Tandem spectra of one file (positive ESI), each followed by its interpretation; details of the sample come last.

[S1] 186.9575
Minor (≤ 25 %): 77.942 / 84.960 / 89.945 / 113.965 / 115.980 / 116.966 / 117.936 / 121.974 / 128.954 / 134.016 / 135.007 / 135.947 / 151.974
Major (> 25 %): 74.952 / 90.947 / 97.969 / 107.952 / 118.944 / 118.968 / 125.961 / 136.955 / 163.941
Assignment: Likely inorganic or metal-containing ion. Elutes at 565 s.

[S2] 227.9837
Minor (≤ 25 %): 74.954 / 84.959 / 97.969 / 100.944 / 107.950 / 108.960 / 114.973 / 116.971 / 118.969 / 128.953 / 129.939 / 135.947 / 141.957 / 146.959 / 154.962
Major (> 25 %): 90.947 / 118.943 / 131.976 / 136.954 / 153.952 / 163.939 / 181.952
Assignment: Likely inorganic or metal-containing ion. Elutes at 565 s.

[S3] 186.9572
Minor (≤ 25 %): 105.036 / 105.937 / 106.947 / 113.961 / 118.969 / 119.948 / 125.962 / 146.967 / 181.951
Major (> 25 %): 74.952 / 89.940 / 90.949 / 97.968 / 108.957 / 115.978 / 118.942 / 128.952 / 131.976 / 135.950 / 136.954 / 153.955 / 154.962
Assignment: Likely inorganic or metal-containing ion. Elutes at 567 s.

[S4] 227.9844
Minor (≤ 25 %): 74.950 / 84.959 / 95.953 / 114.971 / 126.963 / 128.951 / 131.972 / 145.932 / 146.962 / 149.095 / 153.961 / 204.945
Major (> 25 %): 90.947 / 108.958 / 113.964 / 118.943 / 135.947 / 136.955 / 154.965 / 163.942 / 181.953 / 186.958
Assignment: Likely inorganic or metal-containing ion. A better scan would help confirm this. Elutes at 567 s.

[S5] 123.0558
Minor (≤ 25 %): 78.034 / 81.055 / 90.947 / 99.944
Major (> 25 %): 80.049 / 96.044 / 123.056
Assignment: Likely Nicotinamide, NC(=O)c1cccnc1 (C6H6N2O, [M+H]+). Elutes at 568 s.
Peak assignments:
78.034 C5H4N+ loss of CH3NO
80.049 C5H6N+ loss of HNCO
96.044 C5H6NO+ loss of HCN
123.056 C6H7N2O+ precursor
Structure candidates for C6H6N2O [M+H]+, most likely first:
Nicotinamide, NC(=O)c1cccnc1, p=89%
none of these, p=11%

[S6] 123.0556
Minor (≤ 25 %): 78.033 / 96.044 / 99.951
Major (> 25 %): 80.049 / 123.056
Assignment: Likely Nicotinamide, NC(=O)c1cccnc1 (C6H6N2O, [M+H]+). Class: Pyridines and derivatives. Elutes at 569 s.
Peak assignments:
78.033 C5H4N+ loss of CH3NO
80.049 C5H6N+ loss of HNCO
96.044 C5H6NO+ loss of HCN
123.056 C6H7N2O+ precursor
Structure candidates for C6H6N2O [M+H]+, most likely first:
Nicotinamide, NC(=O)c1cccnc1, p=89%
none of these, p=11%

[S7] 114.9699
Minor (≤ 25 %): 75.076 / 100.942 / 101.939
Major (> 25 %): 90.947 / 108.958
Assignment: Likely inorganic or metal-containing ion. Elutes at 570 s.

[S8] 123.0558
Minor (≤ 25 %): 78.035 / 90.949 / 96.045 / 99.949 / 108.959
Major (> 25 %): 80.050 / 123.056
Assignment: Likely Nicotinamide, NC(=O)c1cccnc1 (C6H6N2O, [M+H]+). A better scan would help confirm this. Elutes at 571 s.
Peak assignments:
78.035 C5H4N+ loss of CH3NO
80.050 C5H6N+ loss of HNCO
96.045 C5H6NO+ loss of HCN
123.056 C6H7N2O+ precursor
Structure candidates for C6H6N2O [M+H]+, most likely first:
Nicotinamide, NC(=O)c1cccnc1, p=89%
none of these, p=11%

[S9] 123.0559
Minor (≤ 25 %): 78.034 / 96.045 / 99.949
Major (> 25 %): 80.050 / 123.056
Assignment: Likely Nicotinamide, NC(=O)c1cccnc1 (C6H6N2O, [M+H]+). Elutes at 572 s.
Peak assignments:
78.034 C5H4N+ loss of CH3NO
80.050 C5H6N+ loss of HNCO
96.045 C5H6NO+ loss of HCN
123.056 C6H7N2O+ precursor
Structure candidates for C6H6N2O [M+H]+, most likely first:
Nicotinamide, NC(=O)c1cccnc1, p=90%
none of these, p=10%

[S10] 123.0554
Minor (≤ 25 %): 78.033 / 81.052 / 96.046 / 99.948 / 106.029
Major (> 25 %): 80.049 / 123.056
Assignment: Likely Nicotinamide, NC(=O)c1cccnc1 (C6H6N2O, [M+H]+). A better scan would help confirm this. Elutes at 574 s.
Peak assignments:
80.049 C5H6N+ loss of HNCO
106.029 C6H4NO+ loss of NH3
123.056 C6H7N2O+ precursor
Structure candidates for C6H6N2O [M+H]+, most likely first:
Nicotinamide, NC(=O)c1cccnc1, p=75%
none of these, p=25%

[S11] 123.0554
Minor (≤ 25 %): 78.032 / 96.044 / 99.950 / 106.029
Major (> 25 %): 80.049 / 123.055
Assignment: Likely Nicotinamide, NC(=O)c1cccnc1 (C6H6N2O, [M+H]+). Elutes at 575 s.
Peak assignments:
80.049 C5H6N+ loss of HNCO
96.044 C5H6NO+ loss of HCN
106.029 C6H4NO+ loss of NH3
123.055 C6H7N2O+ precursor
Structure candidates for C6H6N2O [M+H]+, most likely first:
Nicotinamide, NC(=O)c1cccnc1, p=90%
none of these, p=10%

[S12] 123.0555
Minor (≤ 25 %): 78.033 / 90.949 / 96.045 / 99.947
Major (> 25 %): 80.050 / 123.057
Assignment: Likely Nicotinamide, NC(=O)c1cccnc1 (C6H6N2O, [M+H]+). Elutes at 576 s.
Peak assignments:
78.033 C5H4N+ loss of CH3NO
80.050 C5H6N+ loss of HNCO
96.045 C5H6NO+ loss of HCN
123.057 C6H7N2O+ precursor
Structure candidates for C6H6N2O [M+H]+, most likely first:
Nicotinamide, NC(=O)c1cccnc1, p=90%
none of these, p=10%

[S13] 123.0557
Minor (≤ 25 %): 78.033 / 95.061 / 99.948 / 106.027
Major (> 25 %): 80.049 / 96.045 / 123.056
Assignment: Likely Nicotinamide, NC(=O)c1cccnc1 (C6H6N2O, [M+H]+). Elutes at 577 s.
Peak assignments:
80.049 C5H6N+ loss of HNCO
95.061 C5H7N2+ loss of CO
96.045 C5H6NO+ loss of HCN
123.056 C6H7N2O+ precursor
Structure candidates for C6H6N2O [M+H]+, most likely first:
Nicotinamide, NC(=O)c1cccnc1, p=88%
none of these, p=12%

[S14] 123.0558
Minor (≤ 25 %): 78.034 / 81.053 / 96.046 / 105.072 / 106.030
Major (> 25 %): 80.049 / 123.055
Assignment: Tentative composition C6H7N2O+. A better scan would help confirm this. Elutes at 577 s.

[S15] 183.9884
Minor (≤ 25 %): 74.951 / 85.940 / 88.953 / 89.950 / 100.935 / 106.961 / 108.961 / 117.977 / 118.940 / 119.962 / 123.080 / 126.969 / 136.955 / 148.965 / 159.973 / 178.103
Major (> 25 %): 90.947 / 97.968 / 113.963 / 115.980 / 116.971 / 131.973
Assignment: Likely inorganic or metal-containing ion. Elutes at 578 s.

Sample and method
Organism or sample type: Mus musculus
Acquired on: maXis
Material: heart tissue
Health: uninfected control
Data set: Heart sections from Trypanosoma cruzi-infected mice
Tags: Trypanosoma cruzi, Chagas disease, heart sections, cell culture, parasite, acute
